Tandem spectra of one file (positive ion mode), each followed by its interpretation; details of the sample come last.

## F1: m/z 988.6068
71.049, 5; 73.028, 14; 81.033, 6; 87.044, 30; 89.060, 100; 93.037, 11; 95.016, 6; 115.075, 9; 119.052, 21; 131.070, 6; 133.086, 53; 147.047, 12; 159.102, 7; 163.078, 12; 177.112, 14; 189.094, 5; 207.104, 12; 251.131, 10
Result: Small ions: 159.102 C8H15O3+, 131.070 C6H11O3+, 115.075 C6H11O2+, 89.060 C4H9O2+, 87.044 C4H7O2+, 81.033 C5H5O+, 73.028 C3H5O2+, 71.049 C4H7O+. Elutes at 268 s.

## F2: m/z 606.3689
87.044, 11 = C4H7O2+; 89.060, 100 = C4H9O2+; 93.037, 21; 95.016, 18; 119.052, 48; 133.086, 63; 147.047, 34; 149.045, 16 = C5H9O5+; 163.078, 33; 167.055, 65 = C5H11O6+; 177.112, 18; 193.071, 10 = C7H13O6+; 195.050, 40 = C6H11O7+; 207.104, 30 = C15H13N+•; 237.097, 10 = C9H17O7+; 251.131, 18 = C17H17NO+•; 281.123, 12 = C11H21O8+; 606.369, 48 = precursor
Result: Tentative composition C26H56NO14+. This spectrum alone may not be enough to confirm it. (p = 0.57). Elutes at 299 s.

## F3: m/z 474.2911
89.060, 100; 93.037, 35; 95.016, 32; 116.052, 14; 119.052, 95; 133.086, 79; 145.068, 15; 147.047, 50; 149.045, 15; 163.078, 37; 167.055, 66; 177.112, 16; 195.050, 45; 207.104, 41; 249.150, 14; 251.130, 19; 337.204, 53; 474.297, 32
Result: Small ions: 149.045 C5H9O5+, 89.060 C4H9O2+. Elutes at 293 s.

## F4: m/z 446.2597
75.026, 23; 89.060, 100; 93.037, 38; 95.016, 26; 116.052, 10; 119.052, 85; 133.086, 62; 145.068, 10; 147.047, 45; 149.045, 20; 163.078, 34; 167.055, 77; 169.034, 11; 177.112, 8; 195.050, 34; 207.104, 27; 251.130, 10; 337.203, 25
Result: Small ions: 149.045 C5H9O5+, 89.060 C4H9O2+. Elutes at 292 s.

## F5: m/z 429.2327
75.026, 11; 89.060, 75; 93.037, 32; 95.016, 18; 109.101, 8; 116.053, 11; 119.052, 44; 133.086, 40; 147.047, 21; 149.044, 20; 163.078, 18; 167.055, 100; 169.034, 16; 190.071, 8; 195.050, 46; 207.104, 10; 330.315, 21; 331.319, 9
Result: Small ions: 149.044 C5H9O5+, 109.101 C8H13+, 89.060 C4H9O2+. Elutes at 293 s.

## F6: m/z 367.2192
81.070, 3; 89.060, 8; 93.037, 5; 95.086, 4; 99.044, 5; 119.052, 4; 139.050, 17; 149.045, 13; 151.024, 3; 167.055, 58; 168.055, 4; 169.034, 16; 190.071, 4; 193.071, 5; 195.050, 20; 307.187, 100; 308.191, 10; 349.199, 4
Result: Small ions: 149.045 C5H9O5+, 139.050 C6H7N2O2+, 89.060 C4H9O2+. Elutes at 290 s.

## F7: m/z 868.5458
73.028, 7 = C3H5O2+; 73.065, 4 = C4H9O+; 87.044, 40 = C4H7O2+; 89.060, 100 = C4H9O2+; 113.060, 5 = C6H9O2+; 117.091, 4 = C6H13O2+; 131.070, 8 = C6H11O3+; 133.086, 53; 175.096, 5 = C8H15O4+; 177.112, 15; 868.547, 3 = precursor
Result: Tentative composition C39H82NO19+. (p = 0.51). Elutes at 269 s.
Ranked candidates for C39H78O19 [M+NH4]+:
- CC(C)(C)OC(=O)CCOCCOCCOCCOCCOCCOCCOCCOCCOCCOCCOCCOCCOCCOCCOCCOCCO: 38%
- none of these: 62%

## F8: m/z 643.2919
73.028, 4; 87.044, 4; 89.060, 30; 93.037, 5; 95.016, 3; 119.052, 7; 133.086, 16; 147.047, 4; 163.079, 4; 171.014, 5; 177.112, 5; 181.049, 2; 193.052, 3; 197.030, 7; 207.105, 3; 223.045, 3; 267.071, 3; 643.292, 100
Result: Small ions: 89.060 C4H9O2+, 87.044 C4H7O2+, 73.028 C3H5O2+. Elutes at 301 s.

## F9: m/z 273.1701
55.054, 12 = C4H7+; 67.054, 64 = C5H7+; 81.070, 11 = C6H9+; 83.049, 8 = C5H7O+; 83.085, 13 = C6H11+; 85.065, 14 = C5H9O+; 95.085, 7 = C7H11+; 97.101, 13 = C7H13+; 101.060, 41 = C5H9O2+; 107.086, 7 = C8H11+; 109.101, 100 = C8H13+; 111.044, 60 = C6H7O2+; 113.060, 14 = C6H9O2+; 125.096, 21 = C8H13O+; 127.112, 17 = C8H15O+; 129.054, 56 = C6H9O3+; 143.106, 12 = C8H15O2+; 147.065, 30 = C6H11O4+
Result: Tentative composition C14H25O5+. (p = 0.63). Elutes at 282 s.

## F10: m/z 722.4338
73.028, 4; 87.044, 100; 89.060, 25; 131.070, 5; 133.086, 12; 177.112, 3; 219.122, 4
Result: Small ions: 89.060 C4H9O2+, 87.044 C4H7O2+. Formula candidates: C32H68NO14S+ 0.41. Elutes at 277 s.

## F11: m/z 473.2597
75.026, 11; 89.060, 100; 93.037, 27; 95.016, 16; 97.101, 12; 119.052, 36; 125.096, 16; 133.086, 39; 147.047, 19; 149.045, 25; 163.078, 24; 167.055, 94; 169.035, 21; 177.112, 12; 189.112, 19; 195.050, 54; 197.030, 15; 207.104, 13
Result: Small ions: 149.045 C5H9O5+, 125.096 C8H13O+, 97.101 C7H13+, 89.060 C4H9O2+. Elutes at 295 s.

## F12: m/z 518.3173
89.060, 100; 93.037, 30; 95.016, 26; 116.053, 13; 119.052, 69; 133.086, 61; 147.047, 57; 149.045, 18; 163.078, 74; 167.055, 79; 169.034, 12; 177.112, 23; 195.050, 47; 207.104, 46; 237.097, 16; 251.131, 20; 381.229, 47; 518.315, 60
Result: Small ions: 149.045 C5H9O5+, 89.060 C4H9O2+. Elutes at 295 s.

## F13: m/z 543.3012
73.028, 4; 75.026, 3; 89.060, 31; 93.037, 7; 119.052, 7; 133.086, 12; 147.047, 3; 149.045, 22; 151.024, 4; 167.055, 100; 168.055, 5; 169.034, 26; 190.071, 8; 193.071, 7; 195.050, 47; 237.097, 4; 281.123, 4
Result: Small ions: 168.055 C10H6N3+, 149.045 C5H9O5+, 89.060 C4H9O2+. Elutes at 299 s.

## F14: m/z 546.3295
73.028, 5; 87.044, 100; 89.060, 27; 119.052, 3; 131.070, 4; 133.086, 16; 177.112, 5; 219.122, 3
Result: Small ions: 89.060 C4H9O2+, 87.044 C4H7O2+. Formula candidates: C24H52NO10S+ 0.10. Elutes at 268 s.

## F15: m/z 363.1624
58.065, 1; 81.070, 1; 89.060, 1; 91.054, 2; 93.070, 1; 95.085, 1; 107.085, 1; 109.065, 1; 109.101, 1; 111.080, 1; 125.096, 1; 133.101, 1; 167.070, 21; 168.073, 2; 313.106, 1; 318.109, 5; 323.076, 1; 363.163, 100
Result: Small ions: 109.065 C7H9O+, 107.085 C8H11+, 95.085 C7H11+, 91.054 C7H7+, 89.060 C4H9O2+. Formula candidates: C20H27O4S+ 0.27. Elutes at 286 s.

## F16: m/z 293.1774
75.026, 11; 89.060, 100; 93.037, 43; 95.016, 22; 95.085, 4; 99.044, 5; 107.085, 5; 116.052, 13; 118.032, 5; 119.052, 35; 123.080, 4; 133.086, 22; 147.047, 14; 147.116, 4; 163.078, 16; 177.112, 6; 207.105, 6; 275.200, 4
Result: Formula candidates: C14H29O4S+ 0.90. Top candidate: [M+H]+ of C14H28O4S. Under C14H29O4S+: fragment formulas: 207.105 C9H19O3S+, 163.078 C7H15O2S+, 147.047 C6H11O2S+, 119.052 C5H11OS+, 107.085 C8H11+, 99.044 C5H7O2+, 95.016 C2H7O2S+, 93.037 C3H9OS+, 75.026 C3H7S+. Elutes at 289 s.

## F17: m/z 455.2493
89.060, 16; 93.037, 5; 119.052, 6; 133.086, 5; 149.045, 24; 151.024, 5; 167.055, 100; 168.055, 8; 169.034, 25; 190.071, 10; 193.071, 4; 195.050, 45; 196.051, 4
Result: Likely siloxane background ion. (p = 0.95). Elutes at 295 s.

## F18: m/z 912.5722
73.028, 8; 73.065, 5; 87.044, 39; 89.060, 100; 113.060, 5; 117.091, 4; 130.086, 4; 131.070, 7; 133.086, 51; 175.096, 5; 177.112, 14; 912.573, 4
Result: Small ions: 131.070 C6H11O3+, 113.060 C6H9O2+, 89.060 C4H9O2+, 87.044 C4H7O2+, 73.028 C3H5O2+. Elutes at 271 s.

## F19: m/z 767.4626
81.033, 3; 87.044, 22 = C4H7O2+; 89.060, 100 = C4H9O2+; 107.070, 4; 130.086, 4; 131.070, 6 = C6H11O3+; 133.086, 57; 175.096, 3; 177.112, 16
Result: Likely HO-PEG17-OH, OCCOCCOCCOCCOCCOCCOCCOCCOCCOCCOCCOCCOCCOCCOCCOCCOCCO or a close isomer (C34H70O18, [M+H]+). Class: Organooxygen compounds. (p = 0.80). Elutes at 268 s.
Ranked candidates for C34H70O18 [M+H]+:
- HO-PEG17-OH, OCCOCCOCCOCCOCCOCCOCCOCCOCCOCCOCCOCCOCCOCCOCCOCCOCCO: 40%
- none of these: 60%

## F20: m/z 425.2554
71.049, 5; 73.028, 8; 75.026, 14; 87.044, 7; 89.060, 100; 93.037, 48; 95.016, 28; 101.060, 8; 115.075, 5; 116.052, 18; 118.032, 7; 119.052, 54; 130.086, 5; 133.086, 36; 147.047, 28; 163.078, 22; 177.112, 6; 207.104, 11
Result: Small ions: 130.086 C6H12NO2+, 101.060 C5H9O2+, 89.060 C4H9O2+, 87.044 C4H7O2+, 73.028 C3H5O2+. Formula candidates: C20H41O7S+ 0.12. Elutes at 296 s.

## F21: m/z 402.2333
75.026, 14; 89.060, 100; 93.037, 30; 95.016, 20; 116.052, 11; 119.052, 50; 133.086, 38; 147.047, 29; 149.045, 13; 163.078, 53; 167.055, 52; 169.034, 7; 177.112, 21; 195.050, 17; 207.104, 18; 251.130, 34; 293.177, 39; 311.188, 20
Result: Small ions: 149.045 C5H9O5+, 89.060 C4H9O2+. Elutes at 290 s.

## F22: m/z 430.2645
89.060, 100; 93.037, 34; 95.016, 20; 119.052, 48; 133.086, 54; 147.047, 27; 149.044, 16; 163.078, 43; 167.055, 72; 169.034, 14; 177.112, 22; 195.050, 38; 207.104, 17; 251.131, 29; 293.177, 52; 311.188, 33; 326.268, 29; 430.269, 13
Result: Tentative composition C18H40NO10+. This spectrum alone may not be enough to confirm it. Elutes at 290 s.

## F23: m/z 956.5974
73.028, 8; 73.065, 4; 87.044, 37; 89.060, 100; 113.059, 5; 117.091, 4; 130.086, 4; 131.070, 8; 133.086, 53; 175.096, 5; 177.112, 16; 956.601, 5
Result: Small ions: 131.070 C6H11O3+, 89.060 C4H9O2+, 87.044 C4H7O2+, 73.028 C3H5O2+. Elutes at 274 s.

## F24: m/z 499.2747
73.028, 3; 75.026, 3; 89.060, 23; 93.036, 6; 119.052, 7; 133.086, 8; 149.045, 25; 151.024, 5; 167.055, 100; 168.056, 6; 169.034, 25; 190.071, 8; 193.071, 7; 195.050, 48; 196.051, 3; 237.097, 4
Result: Small ions: 149.045 C5H9O5+, 89.060 C4H9O2+. Elutes at 298 s.

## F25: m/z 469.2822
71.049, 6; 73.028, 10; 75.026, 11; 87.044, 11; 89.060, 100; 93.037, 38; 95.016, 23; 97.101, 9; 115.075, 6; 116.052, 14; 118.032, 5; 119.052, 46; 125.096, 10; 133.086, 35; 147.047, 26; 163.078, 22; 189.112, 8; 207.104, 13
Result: Small ions: 125.096 C8H13O+, 115.075 C6H11O2+, 97.101 C7H13+, 89.060 C4H9O2+, 87.044 C4H7O2+, 73.028 C3H5O2+, 71.049 C4H7O+. Formula candidates: C22H45O8S+ 0.15. Elutes at 299 s.

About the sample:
Source given for the study: built environment
Acquired on: Q Exactive
Extract: 50% ethanol
Method: C18 positive ESI Q Exactive Plus
Surface location: building_door_handle
Setting: research building
Material: metal surface swab
Dataset: Environmental metabolome of science and office buildings
Accession: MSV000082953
